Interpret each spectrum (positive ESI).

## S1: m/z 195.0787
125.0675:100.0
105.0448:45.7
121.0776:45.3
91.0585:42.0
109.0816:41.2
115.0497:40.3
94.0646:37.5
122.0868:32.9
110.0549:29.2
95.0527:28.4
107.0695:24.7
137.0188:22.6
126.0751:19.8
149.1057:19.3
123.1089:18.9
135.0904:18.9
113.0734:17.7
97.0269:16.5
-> Precursor loses C2H2O3 to 121.0776. Fragments with one fitting formula: 107.0695 C4H11O3+. RT 504 s.

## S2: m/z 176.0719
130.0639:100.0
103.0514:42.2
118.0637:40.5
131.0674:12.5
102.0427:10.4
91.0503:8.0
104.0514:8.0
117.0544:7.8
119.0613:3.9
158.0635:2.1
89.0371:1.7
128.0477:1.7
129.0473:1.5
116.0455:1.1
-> Likely formula C10H9NO2 ([M+H]+, ion C10H10NO2+). A better scan would help confirm this. RT 524 s.

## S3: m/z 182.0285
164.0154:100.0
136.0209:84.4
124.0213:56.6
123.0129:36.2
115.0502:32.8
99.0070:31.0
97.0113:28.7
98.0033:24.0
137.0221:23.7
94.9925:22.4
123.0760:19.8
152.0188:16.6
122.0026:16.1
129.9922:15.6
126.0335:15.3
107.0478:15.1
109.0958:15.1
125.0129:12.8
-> Precursor loses CH2O2 to 136.0209. Tentative formulas, best first: C8H8NO2S+ 0.31. RT 512 s.

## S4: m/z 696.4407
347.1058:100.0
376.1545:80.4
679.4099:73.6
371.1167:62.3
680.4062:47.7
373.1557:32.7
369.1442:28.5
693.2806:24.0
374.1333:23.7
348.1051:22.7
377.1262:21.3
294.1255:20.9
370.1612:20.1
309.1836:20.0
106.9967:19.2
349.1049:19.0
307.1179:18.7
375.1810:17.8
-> Precursor loses NH3 to 679.4099. Tentative formulas, best first: C34H67NO11P+ 0.08. RT 549 s.

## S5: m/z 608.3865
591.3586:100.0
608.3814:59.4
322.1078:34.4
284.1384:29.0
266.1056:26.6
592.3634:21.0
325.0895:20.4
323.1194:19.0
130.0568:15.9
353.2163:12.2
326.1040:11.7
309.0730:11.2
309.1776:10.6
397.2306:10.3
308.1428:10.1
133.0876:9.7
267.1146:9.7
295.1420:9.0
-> Precursor loses NH3 to 591.3586. Tentatively HO-PEG13-OH, OCCOCCOCCOCCOCCOCCOCCOCCOCCOCCOCCOCCOCCO (C26H54O14, [M+NH4]+). A better scan would help confirm this. RT 516 s.
Ranked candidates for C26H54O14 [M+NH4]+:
  HO-PEG13-OH, OCCOCCOCCOCCOCCOCCOCCOCCOCCOCCOCCOCCOCCO 0.69
  none of these 0.31

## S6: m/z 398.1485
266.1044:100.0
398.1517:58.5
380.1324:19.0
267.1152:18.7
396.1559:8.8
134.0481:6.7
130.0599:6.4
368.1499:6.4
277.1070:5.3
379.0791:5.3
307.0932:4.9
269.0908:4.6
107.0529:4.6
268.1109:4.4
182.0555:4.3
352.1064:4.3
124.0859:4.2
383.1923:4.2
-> Precursor loses C5H8O4 to 266.1044. Ion formula probably C16H24N5O5S+. A better scan would help confirm this. RT 557 s.
Ranked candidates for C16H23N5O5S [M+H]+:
  2-Methylthioribosyl-trans-zeatin, CSc1nc(NCC=C(C)CO)c2ncn(C3OC(CO)C(O)C3O)c2n1 0.09
  CSc1nc(NC(O)C=C(C)C)c2ncn(C3OC(CO)C(O)C3O)c2n1 0.07
  none of these 0.84

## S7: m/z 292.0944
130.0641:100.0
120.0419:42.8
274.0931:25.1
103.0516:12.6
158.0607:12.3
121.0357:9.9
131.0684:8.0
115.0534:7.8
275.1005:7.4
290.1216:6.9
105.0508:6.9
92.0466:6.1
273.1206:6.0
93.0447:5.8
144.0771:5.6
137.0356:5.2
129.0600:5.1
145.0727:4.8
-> Tentative formulas, best first: C13H14N3O5+ 0.09. RT 537 s.

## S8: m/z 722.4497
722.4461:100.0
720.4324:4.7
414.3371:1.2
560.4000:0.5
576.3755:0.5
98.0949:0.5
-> Fragments with one fitting formula: 98.0949 C6H12N+. Tentative formulas, best first: C39H64NO11+ 0.17. RT 586 s.

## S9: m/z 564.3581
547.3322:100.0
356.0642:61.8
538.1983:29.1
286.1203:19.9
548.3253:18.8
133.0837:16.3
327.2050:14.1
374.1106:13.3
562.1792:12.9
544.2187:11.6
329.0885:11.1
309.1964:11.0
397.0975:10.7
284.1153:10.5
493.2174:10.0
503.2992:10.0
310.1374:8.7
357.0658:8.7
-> Precursor loses NH3 to 547.3322. Ion formula probably C24H54NO13+. A better scan would help confirm this. RT 497 s.

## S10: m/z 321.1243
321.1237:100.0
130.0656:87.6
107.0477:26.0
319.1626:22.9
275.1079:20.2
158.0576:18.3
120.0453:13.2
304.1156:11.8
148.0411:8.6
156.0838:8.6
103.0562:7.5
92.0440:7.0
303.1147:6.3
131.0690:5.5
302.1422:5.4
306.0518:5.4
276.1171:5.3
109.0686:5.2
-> Likely formula C19H16N2O3 ([M+H]+, ion C19H17N2O3+). RT 484 s.

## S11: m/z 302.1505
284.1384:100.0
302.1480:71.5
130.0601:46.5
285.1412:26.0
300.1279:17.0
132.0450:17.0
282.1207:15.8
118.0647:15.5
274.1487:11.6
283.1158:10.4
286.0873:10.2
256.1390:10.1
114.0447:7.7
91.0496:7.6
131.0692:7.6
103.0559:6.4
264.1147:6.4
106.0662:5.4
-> Precursor loses H2O to 284.1384. Likely formula C16H19N3O3 ([M+H]+, ion C16H20N3O3+). RT 551 s.

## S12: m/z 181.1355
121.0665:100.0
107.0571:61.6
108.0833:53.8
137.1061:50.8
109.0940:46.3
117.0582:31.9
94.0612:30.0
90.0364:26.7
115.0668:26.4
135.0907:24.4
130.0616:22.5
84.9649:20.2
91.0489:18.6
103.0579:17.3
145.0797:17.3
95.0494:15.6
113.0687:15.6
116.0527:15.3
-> Unknown. RT 482 s.

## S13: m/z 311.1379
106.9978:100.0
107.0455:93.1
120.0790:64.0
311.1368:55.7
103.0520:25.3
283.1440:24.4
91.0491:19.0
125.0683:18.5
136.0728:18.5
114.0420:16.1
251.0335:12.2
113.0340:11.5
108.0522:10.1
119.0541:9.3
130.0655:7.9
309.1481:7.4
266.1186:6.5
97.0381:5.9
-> Precursor loses CO to 283.1440. Tentatively cyclo(L-Tyr-Phe), O=C1NC(Cc2ccc(O)cc2)C(=O)NC1Cc1ccccc1 or a related isomer (C18H18N2O3, [M+H]+). A better scan would help confirm this. RT 531 s.
Ranked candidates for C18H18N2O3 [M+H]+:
  cyclo(L-Tyr-Phe), O=C1NC(Cc2ccc(O)cc2)C(=O)NC1Cc1ccccc1 0.63
  none of these 0.37

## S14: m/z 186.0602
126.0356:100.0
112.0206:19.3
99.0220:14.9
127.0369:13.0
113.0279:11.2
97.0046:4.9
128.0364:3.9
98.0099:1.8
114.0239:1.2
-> Likely formula C8H11NO2S ([M+H]+, ion C8H12NO2S+). RT 526 s.
Ranked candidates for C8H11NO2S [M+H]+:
  CC(=O)OCCc1scnc1C 0.49
  none of these 0.51

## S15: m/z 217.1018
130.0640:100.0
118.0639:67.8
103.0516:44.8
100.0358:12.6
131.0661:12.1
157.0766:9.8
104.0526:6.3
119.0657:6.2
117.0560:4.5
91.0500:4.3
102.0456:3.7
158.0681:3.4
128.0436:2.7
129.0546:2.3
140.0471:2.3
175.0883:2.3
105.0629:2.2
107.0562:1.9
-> Tentative formulas, best first: C9H17N2O2S+ 0.10. RT 528 s.

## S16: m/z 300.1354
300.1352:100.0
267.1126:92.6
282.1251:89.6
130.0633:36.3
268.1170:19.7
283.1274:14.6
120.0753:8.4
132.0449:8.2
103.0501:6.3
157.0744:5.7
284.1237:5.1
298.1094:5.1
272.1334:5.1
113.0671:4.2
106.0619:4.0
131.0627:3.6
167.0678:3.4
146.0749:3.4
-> Precursor loses H2O to 282.1251. Likely formula C16H17N3O3 ([M+H]+, ion C16H18N3O3+). RT 518 s.

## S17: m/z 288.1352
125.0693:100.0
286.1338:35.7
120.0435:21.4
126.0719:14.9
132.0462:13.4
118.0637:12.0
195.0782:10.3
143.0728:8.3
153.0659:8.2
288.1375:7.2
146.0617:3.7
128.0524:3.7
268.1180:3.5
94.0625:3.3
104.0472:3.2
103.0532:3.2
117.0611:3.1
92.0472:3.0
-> Ion formula probably C15H18N3O3+. RT 505 s.

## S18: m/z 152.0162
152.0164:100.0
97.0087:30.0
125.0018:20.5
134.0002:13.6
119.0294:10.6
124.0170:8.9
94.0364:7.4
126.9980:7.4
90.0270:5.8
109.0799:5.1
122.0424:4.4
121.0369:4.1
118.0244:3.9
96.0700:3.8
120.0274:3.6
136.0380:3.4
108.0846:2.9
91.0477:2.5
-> The ion is C7H6NOS+. RT 476 s.

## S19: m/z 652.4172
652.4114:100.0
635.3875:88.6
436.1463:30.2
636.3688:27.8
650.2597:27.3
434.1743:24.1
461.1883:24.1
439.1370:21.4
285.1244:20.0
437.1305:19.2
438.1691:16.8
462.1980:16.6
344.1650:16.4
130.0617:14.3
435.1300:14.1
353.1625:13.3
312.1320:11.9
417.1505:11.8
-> Precursor loses NH3 to 635.3875. Ion formula probably C28H62NO15+. A better scan would help confirm this. RT 533 s.

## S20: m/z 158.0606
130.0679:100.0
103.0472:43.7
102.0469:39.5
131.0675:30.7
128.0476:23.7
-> Ion formula probably C10H8NO+. This ion alone may not settle the call. RT 524 s.

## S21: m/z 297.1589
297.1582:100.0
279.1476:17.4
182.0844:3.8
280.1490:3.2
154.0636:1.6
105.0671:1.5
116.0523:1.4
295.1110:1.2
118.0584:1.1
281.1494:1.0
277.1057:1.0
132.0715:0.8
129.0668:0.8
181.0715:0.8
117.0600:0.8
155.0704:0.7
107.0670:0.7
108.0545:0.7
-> Precursor loses H2O to 279.1476. Ion formula probably C18H21N2O2+. RT 577 s.

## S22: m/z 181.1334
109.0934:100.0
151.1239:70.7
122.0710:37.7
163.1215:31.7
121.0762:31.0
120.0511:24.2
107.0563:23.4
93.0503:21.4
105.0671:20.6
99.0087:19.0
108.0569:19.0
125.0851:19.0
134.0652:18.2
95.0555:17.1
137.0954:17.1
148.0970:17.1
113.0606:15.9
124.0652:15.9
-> Precursor loses H2O to 163.1215. Ion formula probably C10H17N2O+. Some main peaks are unassigned, so the spectrum may be mixed. RT 575 s.

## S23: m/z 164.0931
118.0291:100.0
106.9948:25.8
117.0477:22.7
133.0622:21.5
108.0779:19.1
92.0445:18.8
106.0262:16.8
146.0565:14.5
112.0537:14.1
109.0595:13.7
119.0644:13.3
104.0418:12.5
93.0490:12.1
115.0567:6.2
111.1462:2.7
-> Ion formula probably C7H10N5+. A better scan would help confirm this. Some main peaks are unassigned, so the spectrum may be mixed. RT 516 s.

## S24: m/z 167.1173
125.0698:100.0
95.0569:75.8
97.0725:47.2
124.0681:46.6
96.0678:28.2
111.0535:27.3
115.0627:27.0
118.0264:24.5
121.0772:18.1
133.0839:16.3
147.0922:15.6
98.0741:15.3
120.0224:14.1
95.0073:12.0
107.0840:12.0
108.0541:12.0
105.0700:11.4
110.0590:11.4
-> Precursor loses C3H6 to 125.0698, C4H8 to 111.0535. Ion formula probably C9H15N2O+. Some main peaks are unassigned, so the spectrum may be mixed. RT 550 s.

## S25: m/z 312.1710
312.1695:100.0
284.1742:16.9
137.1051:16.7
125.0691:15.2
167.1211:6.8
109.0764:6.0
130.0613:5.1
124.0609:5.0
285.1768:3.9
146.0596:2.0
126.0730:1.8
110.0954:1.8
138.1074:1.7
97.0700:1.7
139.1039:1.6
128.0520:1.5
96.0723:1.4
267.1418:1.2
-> Precursor loses CO to 284.1742. Ion formula probably C18H22N3O2+. RT 542 s.

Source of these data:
Organism or sample type: Bacteria (unidentified marine isolate)
Mass spectrometer: micrOTOF-Q II
Preparation in this study: Cultures in A1 liquid medium extracted with ethyl acetate; reverse phase C18 LC-MS on micrOTOF-Q II, electrospray positive mode.
Material: bacterial culture extract
Extract: ethyl acetate
Insecticidal activity class: C
Method: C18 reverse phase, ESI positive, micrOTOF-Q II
Medium: A1 liquid medium
Dataset: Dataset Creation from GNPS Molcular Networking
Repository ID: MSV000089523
